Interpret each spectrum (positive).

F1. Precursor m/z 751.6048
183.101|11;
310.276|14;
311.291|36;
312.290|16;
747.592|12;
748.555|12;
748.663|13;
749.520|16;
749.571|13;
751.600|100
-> Formula: undetermined. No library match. RT 10.5 min.

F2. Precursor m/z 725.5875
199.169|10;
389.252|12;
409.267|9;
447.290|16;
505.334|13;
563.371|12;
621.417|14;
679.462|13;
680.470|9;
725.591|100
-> Formula: undetermined. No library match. RT 10.5 min.

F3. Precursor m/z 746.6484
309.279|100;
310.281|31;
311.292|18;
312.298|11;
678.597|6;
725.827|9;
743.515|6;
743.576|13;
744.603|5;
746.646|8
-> Ion formula probably C43H88NO8+. Another ion of the same compound would help confirm this. Confidence 0.69. RT 10.6 min.
Peak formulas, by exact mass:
  309.279 C20H37O2+
  311.292 C20H39O2+
  746.646 precursor

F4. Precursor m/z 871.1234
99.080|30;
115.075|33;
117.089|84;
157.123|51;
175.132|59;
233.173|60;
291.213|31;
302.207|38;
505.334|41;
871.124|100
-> Small ions: 157.123 C9H17O2+, 115.075 C6H11O2+, 99.080 C6H11O+. Formula: undetermined. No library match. RT 10.6 min.

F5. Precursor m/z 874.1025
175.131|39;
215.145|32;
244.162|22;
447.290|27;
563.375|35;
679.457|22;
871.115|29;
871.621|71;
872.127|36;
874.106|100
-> Formula: undetermined. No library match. RT 10.6 min.

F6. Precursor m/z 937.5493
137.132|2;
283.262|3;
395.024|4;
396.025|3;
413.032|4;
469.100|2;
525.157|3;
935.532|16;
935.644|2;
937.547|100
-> Ion formula probably C50H81O16+. RT 10.6 min.

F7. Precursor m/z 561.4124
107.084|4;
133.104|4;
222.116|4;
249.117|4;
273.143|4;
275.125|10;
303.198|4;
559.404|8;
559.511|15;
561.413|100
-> Formula: undetermined. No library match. RT 10.6 min.

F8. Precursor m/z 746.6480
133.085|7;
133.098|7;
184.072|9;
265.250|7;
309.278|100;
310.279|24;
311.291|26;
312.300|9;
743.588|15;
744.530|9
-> Ion formula probably C43H88NO8+. Another ion of the same compound would help confirm this. Confidence 0.72. RT 10.6 min.
Peak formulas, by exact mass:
  309.278 C20H37O2+

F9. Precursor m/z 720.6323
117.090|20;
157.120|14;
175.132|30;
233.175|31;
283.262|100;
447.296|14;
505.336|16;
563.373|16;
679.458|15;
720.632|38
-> Tentative formulas, best first: C41H86NO8+ 0.58. Assuming C41H86NO8+: peaks explained: 283.262 C18H35O2+, 233.175 C12H25O4+, 175.132 C9H19O3+, 117.090 C6H13O2+. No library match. RT 10.6 min.

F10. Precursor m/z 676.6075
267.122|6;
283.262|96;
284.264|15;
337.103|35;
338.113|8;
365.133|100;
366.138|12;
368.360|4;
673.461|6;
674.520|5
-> Ion formula probably C39H82NO7+. RT 10.7 min.

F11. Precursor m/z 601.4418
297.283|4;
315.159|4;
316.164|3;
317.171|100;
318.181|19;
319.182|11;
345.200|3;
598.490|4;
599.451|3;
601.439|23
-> Ion formula probably C37H61O6+. This scan alone may not settle the call. Some main peaks are unassigned, so the spectrum may be mixed. RT 10.8 min.

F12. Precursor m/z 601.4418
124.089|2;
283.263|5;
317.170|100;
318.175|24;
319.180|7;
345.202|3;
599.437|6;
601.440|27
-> Ion formula probably C37H61O6+. This scan alone may not settle the call. Some main peaks are unassigned, so the spectrum may be mixed. RT 10.8 min.

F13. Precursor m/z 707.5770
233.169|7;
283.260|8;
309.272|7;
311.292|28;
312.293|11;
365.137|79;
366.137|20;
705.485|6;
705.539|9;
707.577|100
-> Formula: undetermined. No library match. RT 10.8 min.

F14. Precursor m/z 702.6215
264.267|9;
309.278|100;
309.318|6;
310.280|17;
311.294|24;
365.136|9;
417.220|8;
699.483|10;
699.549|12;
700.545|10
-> Tentative formulas, best first: C41H84NO7+ 0.24. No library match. RT 10.8 min.

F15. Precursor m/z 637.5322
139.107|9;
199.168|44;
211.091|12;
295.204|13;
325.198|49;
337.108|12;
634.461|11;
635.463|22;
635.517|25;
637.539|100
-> Ion formula probably C37H74NaO6+. Another ion of the same compound would help confirm this. RT 10.8 min.

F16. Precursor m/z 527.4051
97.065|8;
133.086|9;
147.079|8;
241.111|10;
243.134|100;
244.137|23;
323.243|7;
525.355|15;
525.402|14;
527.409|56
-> Small ions: 133.086 C6H13O3+, 97.065 C6H9O+. Formula: undetermined. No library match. RT 10.8 min.

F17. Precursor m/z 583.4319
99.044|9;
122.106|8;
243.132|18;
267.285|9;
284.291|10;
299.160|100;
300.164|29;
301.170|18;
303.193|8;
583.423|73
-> Small ions: 99.044 C5H7O2+. Formula: undetermined. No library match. RT 10.9 min.

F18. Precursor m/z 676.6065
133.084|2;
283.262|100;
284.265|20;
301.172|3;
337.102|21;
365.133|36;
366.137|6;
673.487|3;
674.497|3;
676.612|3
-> Likely CCCCCCCCCCCCCCCC(=O)OCCOCCOCCOCCOCCOCCCCCCCCCCCCC or a close isomer (C39H78O7, [M+NH4]+). Confidence 0.72. RT 10.9 min.
Peak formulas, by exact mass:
  283.262 C18H35O2+
  676.612 precursor
Possible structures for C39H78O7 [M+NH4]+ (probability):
  CCCCCCCCCCCCCCCC(=O)OCCOCCOCCOCCOCCOCCCCCCCCCCCCC (72%)
  other (28%)

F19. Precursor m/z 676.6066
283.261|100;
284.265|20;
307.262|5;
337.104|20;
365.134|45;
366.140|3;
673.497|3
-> Likely CCCCCCCCCCCCCCCC(=O)OCCOCCOCCOCCOCCOCCCCCCCCCCCCC or a close isomer (C39H78O7, [M+NH4]+). Confidence 0.72. RT 10.9 min.
Peak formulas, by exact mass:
  283.261 C18H35O2+
  307.262 C20H35O2+
Possible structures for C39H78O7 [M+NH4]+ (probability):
  CCCCCCCCCCCCCCCC(=O)OCCOCCOCCOCCOCCOCCCCCCCCCCCCC (72%)
  other (28%)

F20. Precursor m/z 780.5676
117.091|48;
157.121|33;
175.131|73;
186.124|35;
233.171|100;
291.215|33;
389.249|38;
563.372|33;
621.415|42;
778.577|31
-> Small ions: 117.091 C6H13O2+. Formula: undetermined. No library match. RT 10.9 min.

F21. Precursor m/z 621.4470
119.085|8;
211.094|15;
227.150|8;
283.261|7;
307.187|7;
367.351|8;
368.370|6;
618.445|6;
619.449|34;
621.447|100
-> Ion formula probably C38H62NaO5+. Another ion of the same compound would help confirm this. RT 10.9 min.

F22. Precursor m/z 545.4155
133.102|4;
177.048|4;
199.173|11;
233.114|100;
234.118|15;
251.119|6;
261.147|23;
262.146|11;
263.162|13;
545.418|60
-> Ion C32H58NaO5+, likely [M+Na]+ of C32H58O5; structure open. This scan alone may not settle the call. Confidence 0.76. RT 11.0 min.
Peak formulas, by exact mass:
  233.114 C12H18NaO3+
  261.147 C16H21O3+
  263.162 C14H24NaO3+
  545.418 precursor

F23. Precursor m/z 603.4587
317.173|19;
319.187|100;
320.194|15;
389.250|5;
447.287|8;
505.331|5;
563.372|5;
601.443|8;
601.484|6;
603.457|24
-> Ion formula probably C35H64NaO6+. Confidence 0.60. RT 11.0 min.
Peak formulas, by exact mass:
  319.187 C17H28NaO4+
  603.457 precursor
Possible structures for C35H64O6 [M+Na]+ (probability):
  Giganin, CCCCCCCCCCCCCCC(O)C(O)CCC=CCCC(O)CCCCCC(O)CC1=CC(C)OC1=O (10%)
  Murisolin, CCCCCCCCCCCCC(O)C1CCC(C(O)CCCCCCCCCCC(O)CC2=CC(C)OC2=O)O1 (5%)
  CCCCCCCCCCCCCCC(O)C1CC(O)C(CCCCCCCCCC(O)CC2=CC(C)OC2=O)O1 (4%)
  Corossoline, CCCCCCCCCCCCC(O)C1CCC(C(O)CCCCC(O)CCCCCCCC2=CC(C)OC2=O)O1 (4%)
  Longifolicin, CCCCCCCCCCCCCCC(O)C1CCC(C(O)CCC(O)CCCCCCCC2=CC(C)OC2=O)O1 (3%)
  other (74%)

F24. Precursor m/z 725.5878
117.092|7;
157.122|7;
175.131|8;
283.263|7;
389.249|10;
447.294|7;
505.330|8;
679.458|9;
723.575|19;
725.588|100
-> Ion formula probably C41H82NaO8+. Another ion of the same compound would help confirm this. RT 11.1 min.

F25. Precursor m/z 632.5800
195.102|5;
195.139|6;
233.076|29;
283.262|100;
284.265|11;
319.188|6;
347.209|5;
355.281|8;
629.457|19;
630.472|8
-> Ion C37H78NO6+, likely [M+NH4]+ of C37H74O6; structure open. Class: Fatty Acyls. This scan alone may not settle the call. Confidence 0.91. RT 11.1 min.
Peak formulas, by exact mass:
  283.262 C18H35O2+
Possible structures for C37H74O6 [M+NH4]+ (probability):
  CCCCCCCCCCCCCCCC(=O)OCCOCCOCCOCCOCCCCCCCCCCCCC (45%)
  other (55%)

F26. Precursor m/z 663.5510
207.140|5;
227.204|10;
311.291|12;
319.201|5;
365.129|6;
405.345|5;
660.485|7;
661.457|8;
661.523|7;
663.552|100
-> Ion formula probably C41H75O6+. This scan alone may not settle the call. RT 11.1 min.

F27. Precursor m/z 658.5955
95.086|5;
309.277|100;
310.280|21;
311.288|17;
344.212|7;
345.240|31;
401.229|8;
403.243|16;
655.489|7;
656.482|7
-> Tentative formulas, best first: C39H80NO6+ 0.20. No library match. RT 11.1 min.

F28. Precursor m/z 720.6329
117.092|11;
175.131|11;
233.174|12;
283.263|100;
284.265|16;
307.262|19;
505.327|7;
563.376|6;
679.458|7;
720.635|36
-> Tentatively CCCCCCCCCCCCCCCC(=O)OCCOCCOCCOCCOCCOCCOCCCCCCCCCCCCC or a related isomer (C41H82O8, [M+NH4]+). This scan alone may not settle the call. Confidence 0.59. RT 11.2 min.
Peak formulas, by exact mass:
  117.092 C6H13O2+
  233.174 C12H25O4+
  283.263 C18H35O2+
  307.262 C20H35O2+
  720.635 precursor
Possible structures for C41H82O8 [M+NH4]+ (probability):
  CCCCCCCCCCCCCCCC(=O)OCCOCCOCCOCCOCCOCCOCCCCCCCCCCCCC (59%)
  other (41%)

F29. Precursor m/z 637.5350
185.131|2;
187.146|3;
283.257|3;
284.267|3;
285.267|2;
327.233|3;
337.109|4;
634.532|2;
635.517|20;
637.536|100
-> Ion formula probably C39H73O6+. This scan alone may not settle the call. RT 11.2 min.

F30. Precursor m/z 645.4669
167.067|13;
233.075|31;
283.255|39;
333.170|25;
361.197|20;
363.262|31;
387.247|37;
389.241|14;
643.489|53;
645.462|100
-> Formula: undetermined. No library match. RT 11.2 min.

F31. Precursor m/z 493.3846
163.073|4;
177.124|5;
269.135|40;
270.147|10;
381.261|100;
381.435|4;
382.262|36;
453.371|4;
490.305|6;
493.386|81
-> Ion C28H54NaO5+, likely [M+Na]+ of C28H54O5; structure open. Confidence 0.82. RT 11.2 min.
Peak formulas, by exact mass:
  163.073 C8H12NaO2+
  177.124 C10H18NaO+
  269.135 C12H22NaO5+
  381.261 C20H38NaO5+ loss of C8H16
  493.386 precursor
Possible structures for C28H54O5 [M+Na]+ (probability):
  2-ethylhexyl 6-[6-(2-ethylhexoxy)-6-oxohexoxy]hexanoate, CCCCC(CC)COC(=O)CCCCCOCCCCCC(=O)OCC(CC)CCCC (21%)
  CCCCC(CC)COC(=O)CC(OCC(CC)CCCC)C(=O)OCC(CC)CCCC (in silico) (3%)
  other (76%)

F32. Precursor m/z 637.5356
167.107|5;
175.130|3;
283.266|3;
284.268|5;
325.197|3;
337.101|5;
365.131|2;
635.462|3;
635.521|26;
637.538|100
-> Ion formula probably C39H73O6+. This scan alone may not settle the call. RT 11.2 min.

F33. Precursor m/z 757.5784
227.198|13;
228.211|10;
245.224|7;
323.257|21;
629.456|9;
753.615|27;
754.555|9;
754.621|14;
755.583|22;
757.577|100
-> Formula: undetermined. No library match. RT 11.2 min.

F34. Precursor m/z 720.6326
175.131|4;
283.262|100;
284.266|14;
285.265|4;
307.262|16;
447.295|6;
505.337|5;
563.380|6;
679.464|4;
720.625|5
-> Tentatively CCCCCCCCCCCCCCCC(=O)OCCOCCOCCOCCOCCOCCOCCCCCCCCCCCCC or a related isomer (C41H82O8, [M+NH4]+). This scan alone may not settle the call. Confidence 0.59. RT 11.2 min.
Peak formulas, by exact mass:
  283.262 C18H35O2+
  307.262 C20H35O2+
  720.625 precursor
Possible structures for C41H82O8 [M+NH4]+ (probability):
  CCCCCCCCCCCCCCCC(=O)OCCOCCOCCOCCOCCOCCOCCCCCCCCCCCCC (59%)
  other (41%)

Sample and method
Source: Homo sapiens
MS platform: maXis
Study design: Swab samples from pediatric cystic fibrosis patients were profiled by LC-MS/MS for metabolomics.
Clinical group: pediatric cystic fibrosis
Method: maXis LC-MS/MS
Title: Pediatric CF samples
